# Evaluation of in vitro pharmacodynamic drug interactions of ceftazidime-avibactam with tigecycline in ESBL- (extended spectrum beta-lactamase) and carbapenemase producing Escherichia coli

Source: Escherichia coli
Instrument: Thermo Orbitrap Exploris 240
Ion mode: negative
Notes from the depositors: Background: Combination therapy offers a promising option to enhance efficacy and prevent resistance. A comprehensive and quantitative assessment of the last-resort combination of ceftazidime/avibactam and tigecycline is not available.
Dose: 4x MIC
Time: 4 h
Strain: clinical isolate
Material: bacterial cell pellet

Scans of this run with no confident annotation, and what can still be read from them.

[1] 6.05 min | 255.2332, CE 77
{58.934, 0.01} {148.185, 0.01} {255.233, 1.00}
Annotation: The ion is C16H31O2-. This scan alone may not settle the call.

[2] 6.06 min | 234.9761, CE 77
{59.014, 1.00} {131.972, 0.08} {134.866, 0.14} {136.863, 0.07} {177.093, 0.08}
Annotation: Likely inorganic or metal-containing ion. This scan alone may not settle the call.

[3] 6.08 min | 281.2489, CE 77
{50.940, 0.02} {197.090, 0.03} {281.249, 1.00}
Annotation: Tentative composition C18H33O2-. This scan alone may not settle the call.

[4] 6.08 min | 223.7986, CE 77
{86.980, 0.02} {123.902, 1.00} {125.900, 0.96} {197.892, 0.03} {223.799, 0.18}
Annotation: Likely inorganic or metal-containing ion.

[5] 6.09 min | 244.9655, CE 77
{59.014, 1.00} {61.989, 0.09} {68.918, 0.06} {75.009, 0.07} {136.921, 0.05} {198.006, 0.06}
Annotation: Unassigned.

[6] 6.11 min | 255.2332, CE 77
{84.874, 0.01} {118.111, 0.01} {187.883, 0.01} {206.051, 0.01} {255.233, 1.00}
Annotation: The ion is C16H31O2-. May be an in-source fragment.

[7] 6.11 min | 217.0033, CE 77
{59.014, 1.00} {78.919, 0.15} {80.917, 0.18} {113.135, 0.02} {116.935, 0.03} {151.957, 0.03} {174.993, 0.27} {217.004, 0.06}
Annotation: Tentative composition C4H9O8S-. Another ion of the same compound would help confirm this.
Annotated peaks: 217.004 = precursor | 59.014 = C2H3O2-

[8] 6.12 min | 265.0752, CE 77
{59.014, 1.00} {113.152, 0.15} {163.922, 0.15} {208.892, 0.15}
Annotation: C10H17O6S-; most likely C10H18O6S as [M-H]-. No structure assigned.
Annotated peaks: 59.014 = C2H3O2-

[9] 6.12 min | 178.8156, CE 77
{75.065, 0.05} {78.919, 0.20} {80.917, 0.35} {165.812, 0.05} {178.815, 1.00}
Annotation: Likely inorganic or metal-containing ion.

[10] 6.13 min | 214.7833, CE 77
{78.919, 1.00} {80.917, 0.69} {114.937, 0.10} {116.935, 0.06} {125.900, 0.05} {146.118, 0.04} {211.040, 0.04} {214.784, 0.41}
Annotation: Likely inorganic or metal-containing ion.

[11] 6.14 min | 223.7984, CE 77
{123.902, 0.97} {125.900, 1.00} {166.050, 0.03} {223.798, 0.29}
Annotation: Likely inorganic or metal-containing ion. This scan alone may not settle the call.

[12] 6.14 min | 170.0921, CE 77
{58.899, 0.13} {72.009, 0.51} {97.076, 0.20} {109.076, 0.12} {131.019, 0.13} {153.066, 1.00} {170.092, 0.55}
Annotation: Precursor loses NH3 to 153.066.

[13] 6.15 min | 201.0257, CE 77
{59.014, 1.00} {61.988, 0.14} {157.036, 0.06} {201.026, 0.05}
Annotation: Formula candidates: C5H13O4S2-, score 0.15.

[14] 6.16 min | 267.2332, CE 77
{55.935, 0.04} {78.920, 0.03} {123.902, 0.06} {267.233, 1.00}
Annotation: Tentative composition C17H31O2-.

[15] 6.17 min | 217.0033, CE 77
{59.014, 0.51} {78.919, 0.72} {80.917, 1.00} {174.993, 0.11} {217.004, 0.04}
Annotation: No confident match or formula. The spectrum may be mixed.

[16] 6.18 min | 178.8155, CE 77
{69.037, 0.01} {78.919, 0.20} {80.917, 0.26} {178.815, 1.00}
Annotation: Likely inorganic or metal-containing ion. This scan alone may not settle the call.

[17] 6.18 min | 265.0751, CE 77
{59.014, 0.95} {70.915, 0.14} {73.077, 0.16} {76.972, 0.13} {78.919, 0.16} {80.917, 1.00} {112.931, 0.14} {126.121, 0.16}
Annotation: Tentative composition C10H17O6S-. This scan alone may not settle the call. Some main peaks are unassigned, so the spectrum may be mixed.

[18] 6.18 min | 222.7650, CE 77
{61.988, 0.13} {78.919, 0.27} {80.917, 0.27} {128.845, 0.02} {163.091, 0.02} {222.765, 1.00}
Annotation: Likely inorganic or metal-containing ion. This scan alone may not settle the call.

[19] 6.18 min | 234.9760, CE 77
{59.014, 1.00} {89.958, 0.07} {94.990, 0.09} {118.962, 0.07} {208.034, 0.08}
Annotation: Likely inorganic or metal-containing ion. This scan alone may not settle the call.
